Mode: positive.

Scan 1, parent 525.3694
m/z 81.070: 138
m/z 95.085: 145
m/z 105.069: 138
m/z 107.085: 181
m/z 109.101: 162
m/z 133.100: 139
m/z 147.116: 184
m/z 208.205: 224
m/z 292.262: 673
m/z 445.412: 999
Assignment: Ion formula probably C29H53N2O4S+. (p = 0.59). Retention 8.4 min.
Annotated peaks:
- 81.070 C6H9+
- 95.085 C7H11+
- 105.069 C8H9+
- 107.085 C8H11+
- 109.101 C8H13+
- 133.100 C10H13+
- 147.116 C11H15+
- 208.205 C14H26N+
- 292.262 C19H34NO+
- 445.412 C29H53N2O+

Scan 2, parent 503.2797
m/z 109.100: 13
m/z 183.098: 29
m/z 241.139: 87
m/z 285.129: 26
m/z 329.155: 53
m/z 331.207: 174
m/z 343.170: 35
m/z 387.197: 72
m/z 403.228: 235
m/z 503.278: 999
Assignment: Ion C23H44NaO10+, likely [M+Na]+ of C23H44O10; structure open. This ion alone may not settle the call. (p = 0.90). Retention 8.5 min.
Annotated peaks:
- 109.100 C8H13+
- 183.098 C8H16NaO3+
- 241.139 C11H22NaO4+
- 285.129 C12H22NaO6+
- 329.155 C14H26NaO7+
- 331.207 C15H32NaO6+
- 343.170 C15H28NaO7+
- 387.197 C17H32NaO8+
- 403.228 C18H36NaO8+
- 503.278 precursor

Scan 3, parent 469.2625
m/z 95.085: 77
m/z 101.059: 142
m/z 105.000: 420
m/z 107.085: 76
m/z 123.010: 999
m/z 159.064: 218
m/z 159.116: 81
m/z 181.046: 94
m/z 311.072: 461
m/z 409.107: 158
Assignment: Small ions: 159.116 C12H15+, 159.064 C7H11O4+, 107.085 C8H11+, 101.059 C5H9O2+, 95.085 C7H11+. No formula scored well. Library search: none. Retention 8.5 min.

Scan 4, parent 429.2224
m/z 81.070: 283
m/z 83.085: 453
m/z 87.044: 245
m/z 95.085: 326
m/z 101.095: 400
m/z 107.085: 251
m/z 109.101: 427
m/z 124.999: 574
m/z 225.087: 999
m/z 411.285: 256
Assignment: [M+H]+ of C18H37O9P; a weak lead is 4-[2-[bis(2-butoxyethoxy)phosphoryloxy]ethoxy]butanoic acid, CCCCOCCOP(=O)(OCCOCCCC)OCCOCCCC(=O)O or something close to it. (p = 0.50). Retention 8.6 min.
Annotated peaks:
- 81.070 C6H9+
- 83.085 C6H11+
- 87.044 C4H7O2+
- 95.085 C7H11+
- 101.095 C6H13O+
- 107.085 C8H11+
- 109.101 C8H13+
- 124.999 C2H6O4P+
- 225.087 C8H18O5P+
Structure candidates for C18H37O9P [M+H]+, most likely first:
- 4-[2-[bis(2-butoxyethoxy)phosphoryloxy]ethoxy]butanoic acid, CCCCOCCOP(=O)(OCCOCCCC)OCCOCCCC(=O)O, p=0.32
- other, p=0.68

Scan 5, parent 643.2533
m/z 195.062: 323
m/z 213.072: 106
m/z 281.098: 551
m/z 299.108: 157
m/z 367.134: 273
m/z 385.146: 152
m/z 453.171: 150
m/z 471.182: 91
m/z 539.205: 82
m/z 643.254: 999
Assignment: Likely CC(O)CC(=O)OC(C)CC(=O)OC(C)CC(=O)OC(C)CC(=O)OC(C)CC(=O)OC(C)CC(=O)OC(C)CC(=O)O (C28H44O15, [M+Na]+). Class: Carboxylic acids and derivatives. (p = 0.74). Retention 8.6 min.
Annotated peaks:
- 195.062 C8H12NaO4+
- 213.072 C8H14NaO5+
- 281.098 C12H18NaO6+
- 299.108 C12H20NaO7+
- 367.134 C16H24NaO8+
- 385.146 C18H25O9+
- 453.171 C20H30NaO10+
- 471.182 C22H31O11+
- 539.205 C24H36NaO12+
- 643.254 precursor
Structure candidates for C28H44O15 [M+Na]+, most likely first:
- CC(O)CC(=O)OC(C)CC(=O)OC(C)CC(=O)OC(C)CC(=O)OC(C)CC(=O)OC(C)CC(=O)OC(C)CC(=O)O, p=0.74
- other, p=0.26

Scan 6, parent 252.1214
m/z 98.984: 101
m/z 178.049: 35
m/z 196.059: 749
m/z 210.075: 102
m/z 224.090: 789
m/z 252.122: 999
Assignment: Likely CCOC(=O)c1cc(C(=O)OCC)c(C)nc1C (C13H17NO4, [M+H]+). Class: Pyridines and derivatives. (p = 0.73). Retention 8.6 min.
Annotated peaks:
- 178.049 C9H8NO3+
- 196.059 C9H10NO4+
- 210.075 C10H12NO4+
- 224.090 C11H14NO4+
- 252.122 precursor
Structure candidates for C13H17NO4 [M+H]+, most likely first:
- CCOC(=O)c1cc(C(=O)OCC)c(C)nc1C, p=0.73
- diethyl 2-ethylpyridine-3,5-dicarboxylate, CCOC(=O)c1cnc(CC)c(C(=O)OCC)c1, p=0.08
- other, p=0.19

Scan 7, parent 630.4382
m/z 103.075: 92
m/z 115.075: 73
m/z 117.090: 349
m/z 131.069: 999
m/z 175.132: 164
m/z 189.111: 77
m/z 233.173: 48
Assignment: Ion C30H64NO12+, likely [M+NH4]+ of C30H60O12; structure open. (p = 0.87). Retention 8.7 min.
Annotated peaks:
- 103.075 C5H11O2+
- 115.075 C6H11O2+
- 117.090 C6H13O2+
- 131.069 C6H11O3+
- 175.132 C9H19O3+
- 189.111 C9H17O4+
- 233.173 C12H25O4+

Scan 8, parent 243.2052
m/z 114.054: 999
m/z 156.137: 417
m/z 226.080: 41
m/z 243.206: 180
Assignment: Tentatively N,N-dibutylmorpholine-4-carboxamide, CCCCN(CCCC)C(=O)N1CCOCC1 (C13H26N2O2, [M+H]+). Class: Oxazinanes. (p = 0.51). Retention 8.8 min.
Annotated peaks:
- 114.054 C5H8NO2+
- 156.137 C9H18NO+
- 243.206 precursor
Structure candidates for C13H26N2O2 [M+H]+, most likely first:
- N,N-dibutylmorpholine-4-carboxamide, CCCCN(CCCC)C(=O)N1CCOCC1, p=0.51
- other, p=0.49

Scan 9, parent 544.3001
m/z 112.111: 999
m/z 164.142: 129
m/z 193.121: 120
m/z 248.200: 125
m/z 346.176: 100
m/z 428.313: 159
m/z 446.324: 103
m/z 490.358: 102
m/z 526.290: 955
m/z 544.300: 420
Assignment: Ion formula probably C27H47NO8P+. This ion alone may not settle the call. (p = 0.60). Retention 8.8 min.
Annotated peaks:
- 112.111 C7H14N+
- 164.142 C11H18N+
- 193.121 C12H17O2+
- 248.200 C16H26NO+
- 346.176 C16H29NO5P+
- 446.324 C27H44NO4+
- 526.290 C27H45NO7P+
- 544.300 precursor

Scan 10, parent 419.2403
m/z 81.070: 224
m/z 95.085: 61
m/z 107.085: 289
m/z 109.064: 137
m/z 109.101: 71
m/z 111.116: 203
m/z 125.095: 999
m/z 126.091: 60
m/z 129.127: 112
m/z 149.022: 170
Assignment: Ion formula probably C24H35O6+. (p = 0.85). Retention 9.0 min.
Annotated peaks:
- 81.070 C6H9+
- 95.085 C7H11+
- 107.085 C8H11+
- 109.064 C7H9O+
- 109.101 C8H13+
- 111.116 C8H15+
- 125.095 C8H13O+
- 129.127 C8H17O+
- 149.022 C8H5O3+

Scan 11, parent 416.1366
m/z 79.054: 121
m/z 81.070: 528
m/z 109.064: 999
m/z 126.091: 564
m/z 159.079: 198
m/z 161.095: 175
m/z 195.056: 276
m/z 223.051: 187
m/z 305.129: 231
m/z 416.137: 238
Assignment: Ion formula probably C20H28Cl2NO4+. (p = 0.62). Retention 9.0 min.
Annotated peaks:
- 79.054 C6H7+
- 81.070 C6H9+
- 109.064 C7H9O+
- 126.091 C7H12NO+
- 159.079 C11H11O+
- 161.095 C11H13O+
- 195.056 C11H12ClO+
- 223.051 C12H12ClO2+
- 305.129 C18H22ClO2+
- 416.137 precursor

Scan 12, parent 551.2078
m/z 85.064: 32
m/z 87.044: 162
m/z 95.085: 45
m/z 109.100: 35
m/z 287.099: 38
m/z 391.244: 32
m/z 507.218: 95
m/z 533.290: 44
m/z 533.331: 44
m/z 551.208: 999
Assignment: Ion formula probably C26H32N4NaO8+. This ion alone may not settle the call. (p = 0.72). Retention 9.0 min.
Annotated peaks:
- 85.064 C5H9O+
- 87.044 C4H7O2+
- 95.085 C7H11+
- 109.100 C8H13+
- 287.099 C13H16N2NaO4+
- 507.218 C25H32N4NaO6+
- 551.208 precursor

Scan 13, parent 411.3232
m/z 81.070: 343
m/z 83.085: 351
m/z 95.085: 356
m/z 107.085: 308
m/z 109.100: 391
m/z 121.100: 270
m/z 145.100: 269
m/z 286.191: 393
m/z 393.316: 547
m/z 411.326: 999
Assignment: Small ions: 145.100 C11H13+, 121.100 C9H13+, 109.100 C8H13+, 107.085 C8H11+, 95.085 C7H11+, 83.085 C6H11+, 81.070 C6H9+. No formula scored well. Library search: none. Retention 9.0 min.

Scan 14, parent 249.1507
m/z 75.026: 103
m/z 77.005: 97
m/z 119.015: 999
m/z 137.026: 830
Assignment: Ranked ion formulas (unconfirmed): C12H25O3S+ (score 0.72, explains 87%). Top candidate: [M+H]+ of C12H24O3S. Assuming C12H25O3S+: peaks explained: 137.026 C4H9O3S+, 119.015 C4H7O2S+, 77.005 C2H5OS+, 75.026 C3H7S+. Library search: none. Retention 9.1 min.

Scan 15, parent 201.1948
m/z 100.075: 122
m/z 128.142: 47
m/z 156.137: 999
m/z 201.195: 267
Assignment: Ion C11H25N2O+, likely [M+H]+ of C11H24N2O; structure open. (p = 0.83). Retention 9.3 min.
Annotated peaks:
- 100.075 C5H10NO+
- 128.142 C8H18N+
- 156.137 C9H18NO+
- 201.195 precursor

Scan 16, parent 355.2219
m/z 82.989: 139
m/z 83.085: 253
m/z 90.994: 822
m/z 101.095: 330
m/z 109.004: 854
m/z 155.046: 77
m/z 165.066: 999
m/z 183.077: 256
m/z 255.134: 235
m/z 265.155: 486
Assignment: Ion C16H36O6P+, likely [M+H]+ of C16H35O6P; structure open. (p = 0.85). Retention 9.3 min.
Annotated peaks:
- 82.989 H4O3P+
- 83.085 C6H11+
- 101.095 C6H13O+
- 109.004 C2H6O3P+
- 155.046 C4H12O4P+
- 165.066 C6H14O3P+
- 183.077 C6H16O4P+
- 255.134 C10H24O5P+
- 265.155 C12H26O4P+
Structure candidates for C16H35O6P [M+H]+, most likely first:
- CCCCOCCOP(OCCOCC)OCCOCCCC (in silico), p=0.10
- other, p=0.90

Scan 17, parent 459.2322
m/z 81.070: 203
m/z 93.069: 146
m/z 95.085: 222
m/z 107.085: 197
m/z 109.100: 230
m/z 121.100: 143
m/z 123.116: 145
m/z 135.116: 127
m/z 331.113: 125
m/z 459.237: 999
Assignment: Small ions: 135.116 C10H15+, 123.116 C9H15+, 121.100 C9H13+, 109.100 C8H13+, 107.085 C8H11+, 95.085 C7H11+, 93.069 C7H9+, 81.070 C6H9+. Ranked ion formulas (unconfirmed): C24H36NaO7+ (score 0.26, explains 96%). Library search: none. Retention 9.3 min.

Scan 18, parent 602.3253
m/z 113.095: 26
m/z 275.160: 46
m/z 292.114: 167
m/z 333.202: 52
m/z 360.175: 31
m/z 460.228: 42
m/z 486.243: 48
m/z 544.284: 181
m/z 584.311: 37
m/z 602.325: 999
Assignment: Ion C31H49NNaO9+, likely [M+Na]+ of C31H49NO9; structure open. (p = 0.79). Retention 9.4 min.
Annotated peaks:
- 113.095 C7H13O+
- 275.160 C15H24NaO3+
- 292.114 C13H19NNaO5+
- 333.202 C18H30NaO4+
- 360.175 C18H27NNaO5+
- 460.228 C23H35NNaO7+
- 486.243 C25H37NNaO7+
- 544.284 C28H43NNaO8+
- 602.325 precursor

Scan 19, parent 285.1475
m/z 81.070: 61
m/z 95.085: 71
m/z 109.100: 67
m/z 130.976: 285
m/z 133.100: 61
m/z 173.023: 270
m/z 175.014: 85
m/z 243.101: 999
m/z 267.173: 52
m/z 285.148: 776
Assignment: Neutral losses: C3H6 to 243.101. Small ions: 133.100 C10H13+, 109.100 C8H13+, 95.085 C7H11+, 81.070 C6H9+. No formula scored well. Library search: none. Retention 9.5 min.

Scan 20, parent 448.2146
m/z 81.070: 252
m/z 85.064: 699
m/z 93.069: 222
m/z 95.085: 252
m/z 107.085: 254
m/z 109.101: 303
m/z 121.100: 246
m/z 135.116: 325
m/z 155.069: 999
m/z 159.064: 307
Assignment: [M+NH4]+ of C20H30O10; a weak lead is CC1CC(=O)OC(C)CC(=O)OC(C)CC(=O)OC(C)CC(=O)OC(C)CC(=O)O1 or something close to it. (p = 0.51). Retention 9.5 min.
Annotated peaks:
- 81.070 C6H9+
- 85.064 C5H9O+
- 93.069 C7H9+
- 95.085 C7H11+
- 107.085 C8H11+
- 109.101 C8H13+
- 121.100 C9H13+
- 135.116 C10H15+
- 155.069 C8H11O3+
- 159.064 C7H11O4+
Structure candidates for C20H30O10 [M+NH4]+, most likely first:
- CC1CC(=O)OC(C)CC(=O)OC(C)CC(=O)OC(C)CC(=O)OC(C)CC(=O)O1, p=0.41
- other, p=0.59

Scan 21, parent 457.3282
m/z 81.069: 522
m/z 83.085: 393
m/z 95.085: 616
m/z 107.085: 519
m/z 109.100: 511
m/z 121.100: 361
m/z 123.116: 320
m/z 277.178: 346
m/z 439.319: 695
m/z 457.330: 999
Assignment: Composition C29H45O4+; not identified further. (p = 1.00). Retention 9.6 min.
Annotated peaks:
- 81.069 C6H9+
- 83.085 C6H11+
- 95.085 C7H11+
- 107.085 C8H11+
- 109.100 C8H13+
- 121.100 C9H13+
- 123.116 C9H15+
- 277.178 C17H25O3+
- 457.330 precursor

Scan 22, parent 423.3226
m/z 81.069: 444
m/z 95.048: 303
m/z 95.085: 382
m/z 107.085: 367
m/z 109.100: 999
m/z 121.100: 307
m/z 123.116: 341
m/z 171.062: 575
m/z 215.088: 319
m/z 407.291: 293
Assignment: Ion formula probably C29H43O2+. (p = 0.84). Retention 9.6 min.
Annotated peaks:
- 81.069 C6H9+
- 95.048 C6H7O+
- 95.085 C7H11+
- 107.085 C8H11+
- 109.100 C8H13+
- 121.100 C9H13+
- 123.116 C9H15+
- 407.291 C28H39O2+

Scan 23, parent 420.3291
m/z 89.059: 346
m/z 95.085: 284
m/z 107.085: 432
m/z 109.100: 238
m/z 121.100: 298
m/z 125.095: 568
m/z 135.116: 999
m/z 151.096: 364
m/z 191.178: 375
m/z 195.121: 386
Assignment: Ion C22H46NO6+, likely [M+NH4]+ of C22H42O6; structure open. (p = 0.87). Retention 9.6 min.
Annotated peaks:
- 95.085 C7H11+
- 107.085 C8H11+
- 109.100 C8H13+
- 121.100 C9H13+
- 125.095 C8H13O+
- 135.116 C10H15+
- 151.096 C6H15O4+
- 191.178 C14H23+
- 195.121 C8H19O5+

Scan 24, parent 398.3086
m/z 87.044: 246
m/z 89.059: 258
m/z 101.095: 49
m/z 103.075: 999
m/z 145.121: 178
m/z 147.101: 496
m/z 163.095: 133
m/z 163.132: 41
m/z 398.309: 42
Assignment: Ion C19H44NO7+, likely [M+NH4]+ of C19H40O7; structure open. Class: Organooxygen compounds. (p = 0.77). Retention 9.6 min.
Annotated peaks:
- 87.044 C4H7O2+
- 89.059 C4H9O2+
- 101.095 C6H13O+
- 103.075 C5H11O2+
- 145.121 C8H17O2+
- 147.101 C7H15O3+
- 163.095 C7H15O4+
- 163.132 C8H19O3+
- 398.309 precursor

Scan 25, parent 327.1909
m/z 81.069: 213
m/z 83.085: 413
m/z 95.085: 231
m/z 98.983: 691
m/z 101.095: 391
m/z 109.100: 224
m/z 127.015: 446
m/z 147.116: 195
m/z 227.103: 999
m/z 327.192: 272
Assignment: Ion C14H32O6P+, likely [M+H]+ of C14H31O6P; structure open. (p = 0.80). Retention 9.6 min.
Annotated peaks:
- 81.069 C6H9+
- 83.085 C6H11+
- 95.085 C7H11+
- 98.983 H4O4P+
- 101.095 C6H13O+
- 109.100 C8H13+
- 127.015 C2H8O4P+
- 147.116 C11H15+
- 227.103 C8H20O5P+
- 327.192 precursor
Structure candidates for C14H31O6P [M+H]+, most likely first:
- CCCCOCCOP(=O)(OCC)OCCOCCCC (in silico), p=0.16
- other, p=0.84

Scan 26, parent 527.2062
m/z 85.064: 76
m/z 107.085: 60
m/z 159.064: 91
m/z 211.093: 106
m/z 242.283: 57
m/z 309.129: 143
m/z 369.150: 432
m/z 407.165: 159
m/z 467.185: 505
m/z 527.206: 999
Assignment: Ion C23H36NaO12+, likely [M+Na]+ of C23H36O12; structure open. Class: Carboxylic acids and derivatives. (p = 0.88). Retention 9.6 min.
Annotated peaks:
- 85.064 C5H9O+
- 107.085 C8H11+
- 159.064 C7H11O4+
- 211.093 C9H16NaO4+
- 309.129 C14H22NaO6+
- 369.150 C16H26NaO8+
- 407.165 C19H28NaO8+
- 467.185 C21H32NaO10+
- 527.206 precursor

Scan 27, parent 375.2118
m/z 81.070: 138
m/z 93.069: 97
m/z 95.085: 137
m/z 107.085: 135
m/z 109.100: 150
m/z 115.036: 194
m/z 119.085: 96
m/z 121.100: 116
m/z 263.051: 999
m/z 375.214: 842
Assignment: Ion C20H32NaO5+, likely [M+Na]+ of C20H32O5; structure open. Retention 9.7 min.

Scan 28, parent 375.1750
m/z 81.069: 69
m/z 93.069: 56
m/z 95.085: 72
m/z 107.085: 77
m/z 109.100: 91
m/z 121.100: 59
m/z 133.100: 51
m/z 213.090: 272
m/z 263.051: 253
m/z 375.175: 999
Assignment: Ion C19H28NaO6+, likely [M+Na]+ of C19H28O6; structure open. (p = 0.78). Retention 9.7 min.
Annotated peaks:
- 81.069 C6H9+
- 93.069 C7H9+
- 95.085 C7H11+
- 107.085 C8H11+
- 109.100 C8H13+
- 121.100 C9H13+
- 133.100 C10H13+
- 263.051 C11H12NaO6+
- 375.175 precursor

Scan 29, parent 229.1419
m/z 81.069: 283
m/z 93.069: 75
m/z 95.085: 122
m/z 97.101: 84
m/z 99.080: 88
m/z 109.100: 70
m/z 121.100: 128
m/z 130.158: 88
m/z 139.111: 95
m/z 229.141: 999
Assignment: Ion C12H21O4+, likely [M+H]+ of C12H20O4; structure open. (p = 0.73). Retention 9.7 min.
Annotated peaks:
- 81.069 C6H9+
- 93.069 C7H9+
- 95.085 C7H11+
- 97.101 C7H13+
- 99.080 C6H11O+
- 109.100 C8H13+
- 121.100 C9H13+
- 139.111 C9H15O+
- 229.141 precursor

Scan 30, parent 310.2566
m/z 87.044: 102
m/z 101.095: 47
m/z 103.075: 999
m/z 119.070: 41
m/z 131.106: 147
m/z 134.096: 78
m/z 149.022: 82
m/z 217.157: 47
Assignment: Small ions: 103.075 C5H11O2+, 87.044 C4H7O2+. No formula scored well. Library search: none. Retention 9.8 min.

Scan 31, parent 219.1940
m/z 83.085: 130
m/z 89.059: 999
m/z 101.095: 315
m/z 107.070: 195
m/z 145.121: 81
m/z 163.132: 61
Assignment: Likely 1-[2-(2-butoxyethoxy)ethoxy]butane, CCCCOCCOCCOCCCC (C12H26O3, [M+H]+). Class: Organooxygen compounds. (p = 0.72). Retention 9.8 min.
Annotated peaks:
- 83.085 C6H11+
- 101.095 C6H13O+
- 107.070 C4H11O3+
- 145.121 C8H17O2+
- 163.132 C8H19O3+
Structure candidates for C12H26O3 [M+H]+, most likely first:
- 1-[2-(2-butoxyethoxy)ethoxy]butane, CCCCOCCOCCOCCCC, p=0.72
- other, p=0.28

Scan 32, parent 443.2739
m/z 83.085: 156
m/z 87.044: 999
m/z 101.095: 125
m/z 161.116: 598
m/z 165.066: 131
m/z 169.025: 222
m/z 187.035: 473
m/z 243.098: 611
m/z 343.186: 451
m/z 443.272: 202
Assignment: Small ions: 161.116 C8H17O3+, 101.095 C6H13O+, 87.044 C4H7O2+, 83.085 C6H11+. Ranked ion formulas (unconfirmed): C20H44O8P+ (score 0.22, explains 100%). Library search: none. Retention 9.8 min.

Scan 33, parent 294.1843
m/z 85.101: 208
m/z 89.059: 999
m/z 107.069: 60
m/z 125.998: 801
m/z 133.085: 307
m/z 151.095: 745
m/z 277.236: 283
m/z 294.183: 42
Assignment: Composition C15H29NNaOS+; not identified further. This ion alone may not settle the call. (p = 0.95). Retention 9.8 min.
Annotated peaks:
- 85.101 C6H13+
- 125.998 C3H5NNaOS+
- 294.183 precursor

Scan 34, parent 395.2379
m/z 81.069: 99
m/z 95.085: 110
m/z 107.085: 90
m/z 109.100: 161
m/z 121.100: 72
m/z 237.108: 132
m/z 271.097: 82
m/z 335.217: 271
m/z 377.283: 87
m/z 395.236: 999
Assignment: Ion C20H36NaO6+, likely [M+Na]+ of C20H36O6; structure open. This ion alone may not settle the call. (p = 0.85). Retention 9.8 min.
Annotated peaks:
- 81.069 C6H9+
- 95.085 C7H11+
- 107.085 C8H11+
- 109.100 C8H13+
- 121.100 C9H13+
- 237.108 C11H18NaO4+
- 335.217 C18H32NaO4+
- 395.236 precursor

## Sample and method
Source given for the study: environmental samples
Instrument: Q Exactive
Preparation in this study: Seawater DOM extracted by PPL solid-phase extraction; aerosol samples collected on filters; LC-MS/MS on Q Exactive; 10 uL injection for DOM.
Time: time point A
Setting: BEAST 2018 mesocosm experiment
Material: sea spray aerosol
Bloom: 2
Dataset: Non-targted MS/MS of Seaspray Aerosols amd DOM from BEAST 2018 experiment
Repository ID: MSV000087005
